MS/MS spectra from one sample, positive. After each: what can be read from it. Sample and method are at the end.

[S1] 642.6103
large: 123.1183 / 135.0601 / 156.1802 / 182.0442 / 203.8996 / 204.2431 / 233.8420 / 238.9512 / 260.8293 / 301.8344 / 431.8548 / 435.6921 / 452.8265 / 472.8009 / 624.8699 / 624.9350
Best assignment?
Tentative composition C39H80NO5+. Retention time: 4223 s.

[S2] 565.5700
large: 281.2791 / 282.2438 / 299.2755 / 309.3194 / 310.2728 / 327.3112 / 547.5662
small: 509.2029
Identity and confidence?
Tentatively N-[2-(hexadecanoylamino)ethyl]octadecanamide, CCCCCCCCCCCCCCCCCC(=O)NCCNC(=O)CCCCCCCCCCCCCCC or a related isomer (C36H72N2O2, [M+H]+). A better scan would help confirm this. Retention time: 4174 s.
Chance of each structure for C36H72N2O2 [M+H]+: N-[2-(hexadecanoylamino)ethyl]octadecanamide, CCCCCCCCCCCCCCCCCC(=O)NCCNC(=O)CCCCCCCCCCCCCCC: 0.69; other: 0.31

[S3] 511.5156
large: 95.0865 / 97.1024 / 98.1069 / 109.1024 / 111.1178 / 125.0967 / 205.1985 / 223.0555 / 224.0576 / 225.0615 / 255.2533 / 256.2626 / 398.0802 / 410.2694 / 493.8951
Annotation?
Tentative composition C33H67O3+. A better scan would help confirm this. Retention time: 4213 s.
Chance of each structure for C33H66O3 [M+H]+: methyl 32-hydroxydotriacontanoate, COC(=O)CCCCCCCCCCCCCCCCCCCCCCCCCCCCCCCO: 0.14; omega-hydroxytritriacontanoic acid, O=C(O)CCCCCCCCCCCCCCCCCCCCCCCCCCCCCCCCO: 0.05; other: 0.81

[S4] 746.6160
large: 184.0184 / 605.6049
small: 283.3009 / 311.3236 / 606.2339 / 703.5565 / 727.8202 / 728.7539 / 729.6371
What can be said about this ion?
Formula candidates: C42H85NO7P+ 0.12. Retention time: 4189 s.

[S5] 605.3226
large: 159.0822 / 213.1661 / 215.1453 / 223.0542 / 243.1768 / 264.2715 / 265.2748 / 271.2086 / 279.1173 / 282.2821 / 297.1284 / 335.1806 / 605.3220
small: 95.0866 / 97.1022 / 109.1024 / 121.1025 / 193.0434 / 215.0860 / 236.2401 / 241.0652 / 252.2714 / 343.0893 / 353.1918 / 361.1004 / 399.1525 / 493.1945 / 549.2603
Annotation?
Tentatively Bis (2,4-di-tert-butylphenyl) pentaerythritol diphosphite, CC(C)(C)c1ccc(OP2OCC3(CO2)COP(Oc2ccc(C(C)(C)C)cc2C(C)(C)C)OC3)c(C(C)(C)C)c1 (C33H50O6P2, [M+H]+). Likely class: Benzene and substituted derivatives. A better scan would help confirm this. Retention time: 4179 s.
Chance of each structure for C33H50O6P2 [M+H]+: Bis (2,4-di-tert-butylphenyl) pentaerythritol diphosphite, CC(C)(C)c1ccc(OP2OCC3(CO2)COP(Oc2ccc(C(C)(C)C)cc2C(C)(C)C)OC3)c(C(C)(C)C)c1: 0.67; other: 0.33

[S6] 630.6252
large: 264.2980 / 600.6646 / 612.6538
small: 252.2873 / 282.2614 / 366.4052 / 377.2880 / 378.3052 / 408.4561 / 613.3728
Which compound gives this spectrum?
Ion formula C42H80NO2+; adduct and structure open. A better scan would help confirm this. Much of the strong signal is not assigned to this ion. Retention time: 4169 s.

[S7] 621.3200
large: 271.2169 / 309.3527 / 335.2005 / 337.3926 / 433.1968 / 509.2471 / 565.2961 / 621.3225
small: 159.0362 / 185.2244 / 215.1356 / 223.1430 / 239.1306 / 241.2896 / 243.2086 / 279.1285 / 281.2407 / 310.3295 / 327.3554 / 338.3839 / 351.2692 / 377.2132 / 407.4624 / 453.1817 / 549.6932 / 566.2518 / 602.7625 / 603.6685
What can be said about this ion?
C33H51O7P2+; most likely C33H50O7P2 as [M+H]+. No structure assigned. Likely class: Benzene and substituted derivatives. A better scan would help confirm this. Retention time: 4209 s.
Chance of each structure for C33H50O7P2 [M+H]+: CC(C)(C)c1ccc(OP2OCC3(CO2)COP(=O)(Oc2ccc(C(C)(C)C)cc2C(C)(C)C)OC3)c(C(C)(C)C)c1: 0.29; CC(C)(C)c1ccc(OP2(=O)OCC3(CO2)COP(=O)(c2ccc(C(C)(C)C)cc2C(C)(C)C)OC3)c(C(C)(C)C)c1 (in silico): 0.03; other: 0.68

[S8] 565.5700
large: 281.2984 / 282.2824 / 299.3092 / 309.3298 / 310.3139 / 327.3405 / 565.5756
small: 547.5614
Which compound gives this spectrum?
[M+H]+ of C36H72N2O2; probably N-[2-(hexadecanoylamino)ethyl]octadecanamide, CCCCCCCCCCCCCCCCCC(=O)NCCNC(=O)CCCCCCCCCCCCCCC or a near isomer. Retention time: 4174 s.
Chance of each structure for C36H72N2O2 [M+H]+: N-[2-(hexadecanoylamino)ethyl]octadecanamide, CCCCCCCCCCCCCCCCCC(=O)NCCNC(=O)CCCCCCCCCCCCCCC: 0.73; other: 0.27

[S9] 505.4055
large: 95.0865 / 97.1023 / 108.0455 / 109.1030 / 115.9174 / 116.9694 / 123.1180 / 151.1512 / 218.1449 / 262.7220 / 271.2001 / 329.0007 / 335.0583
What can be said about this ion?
By mass alone: 151.1512 C11H19+, 109.1030 C8H13+, 97.1023 C7H13+. Retention time: 4239 s.

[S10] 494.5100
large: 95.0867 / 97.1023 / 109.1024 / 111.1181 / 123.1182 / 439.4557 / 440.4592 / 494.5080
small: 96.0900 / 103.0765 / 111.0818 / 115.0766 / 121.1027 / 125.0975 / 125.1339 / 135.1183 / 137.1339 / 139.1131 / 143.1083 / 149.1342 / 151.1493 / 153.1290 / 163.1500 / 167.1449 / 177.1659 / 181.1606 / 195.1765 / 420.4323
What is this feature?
By mass alone: 125.1339 C9H17+, 111.1181 C8H15+, 97.1023 C7H13+. Retention time: 4220 s.

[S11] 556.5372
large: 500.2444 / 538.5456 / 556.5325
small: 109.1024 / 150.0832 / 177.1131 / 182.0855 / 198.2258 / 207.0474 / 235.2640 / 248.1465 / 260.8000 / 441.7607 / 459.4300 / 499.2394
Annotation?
Tentative composition C34H70NO4+. A better scan would help confirm this. Retention time: 4225 s.

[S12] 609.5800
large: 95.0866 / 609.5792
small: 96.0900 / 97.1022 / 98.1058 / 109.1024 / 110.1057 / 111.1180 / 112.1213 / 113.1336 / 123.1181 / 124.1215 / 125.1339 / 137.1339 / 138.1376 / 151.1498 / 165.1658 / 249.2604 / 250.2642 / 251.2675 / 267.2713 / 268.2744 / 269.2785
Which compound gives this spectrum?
By mass alone: 125.1339 C9H17+, 111.1180 C8H15+, 97.1022 C7H13+. Retention time: 4232 s.

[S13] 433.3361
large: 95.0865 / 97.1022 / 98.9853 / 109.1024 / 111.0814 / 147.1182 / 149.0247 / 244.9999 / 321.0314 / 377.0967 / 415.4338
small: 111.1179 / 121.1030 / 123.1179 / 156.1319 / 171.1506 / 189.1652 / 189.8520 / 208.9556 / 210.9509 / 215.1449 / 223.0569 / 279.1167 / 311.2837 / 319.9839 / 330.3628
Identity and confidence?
By mass alone: 121.1030 C9H13+, 111.1179 C8H15+, 97.1022 C7H13+. Retention time: 4224 s.

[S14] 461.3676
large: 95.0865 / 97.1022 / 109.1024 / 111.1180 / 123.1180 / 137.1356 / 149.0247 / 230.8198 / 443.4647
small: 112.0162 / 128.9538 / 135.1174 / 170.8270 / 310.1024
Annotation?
Tentative composition C29H49O4+. A better scan would help confirm this. Retention time: 4203 s.
Chance of each structure for C29H48O4 [M+H]+: 2-henicosoxycarbonylbenzoic acid, CCCCCCCCCCCCCCCCCCCCCOC(=O)c1ccccc1C(=O)O: 0.08; 1-O-decyl 2-O-undecyl benzene-1,2-dicarboxylate, CCCCCCCCCCCOC(=O)c1ccccc1C(=O)OCCCCCCCCCC: 0.05; other: 0.87

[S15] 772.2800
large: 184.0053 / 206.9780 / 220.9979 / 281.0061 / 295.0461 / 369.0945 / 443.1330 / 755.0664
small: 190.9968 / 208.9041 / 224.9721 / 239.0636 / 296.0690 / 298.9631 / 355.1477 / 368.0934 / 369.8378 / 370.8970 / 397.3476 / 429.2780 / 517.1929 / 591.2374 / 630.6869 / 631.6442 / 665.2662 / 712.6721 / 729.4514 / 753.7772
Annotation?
Likely siloxane background ion. A better scan would help confirm this. Retention time: 4205 s.

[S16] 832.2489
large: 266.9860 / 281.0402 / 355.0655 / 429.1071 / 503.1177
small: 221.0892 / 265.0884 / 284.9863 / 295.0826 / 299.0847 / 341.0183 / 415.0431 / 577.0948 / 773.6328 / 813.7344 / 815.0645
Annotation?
Likely siloxane background ion. A better scan would help confirm this. Retention time: 4195 s.

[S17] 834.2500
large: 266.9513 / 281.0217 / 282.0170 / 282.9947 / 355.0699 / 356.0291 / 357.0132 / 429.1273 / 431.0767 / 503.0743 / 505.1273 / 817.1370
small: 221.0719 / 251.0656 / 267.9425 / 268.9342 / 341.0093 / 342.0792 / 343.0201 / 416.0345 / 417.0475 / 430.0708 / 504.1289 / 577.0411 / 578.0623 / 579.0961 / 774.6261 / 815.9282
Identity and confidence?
Likely siloxane background ion. A better scan would help confirm this. Retention time: 4198 s.

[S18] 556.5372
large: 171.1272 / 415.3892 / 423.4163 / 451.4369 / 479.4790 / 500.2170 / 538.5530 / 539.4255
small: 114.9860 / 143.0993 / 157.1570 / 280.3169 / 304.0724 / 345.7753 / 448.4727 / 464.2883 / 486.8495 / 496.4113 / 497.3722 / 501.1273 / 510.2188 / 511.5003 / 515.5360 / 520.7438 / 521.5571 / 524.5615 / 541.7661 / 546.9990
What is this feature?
Tentative composition C34H70NO4+. A better scan would help confirm this. Retention time: 4227 s.

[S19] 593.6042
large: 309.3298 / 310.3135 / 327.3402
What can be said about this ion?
[M+H]+ of C38H76N2O2; probably CCCCCCCCCCCCCCCCCC(=O)NCCNC(=O)CCCCCCCCCCCCCCCCC or a near isomer. Likely class: Fatty Acyls. Retention time: 4192 s.
Chance of each structure for C38H76N2O2 [M+H]+: CCCCCCCCCCCCCCCCCC(=O)NCCNC(=O)CCCCCCCCCCCCCCCCC: 0.75; other: 0.25

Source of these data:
Source: Mus musculus
Mass spectrometer: LTQ Orbitrap Velos
Preparation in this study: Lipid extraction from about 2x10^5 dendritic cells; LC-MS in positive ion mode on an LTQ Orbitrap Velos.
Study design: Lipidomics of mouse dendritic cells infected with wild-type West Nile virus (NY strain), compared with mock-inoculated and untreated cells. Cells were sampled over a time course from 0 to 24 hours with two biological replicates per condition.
This injection: method: lipidomics, positive mode, LTQ Orbitrap Velos; time: 12 h; material: dendritic cells; treatment: West Nile virus wild type (WNV-NY)
Data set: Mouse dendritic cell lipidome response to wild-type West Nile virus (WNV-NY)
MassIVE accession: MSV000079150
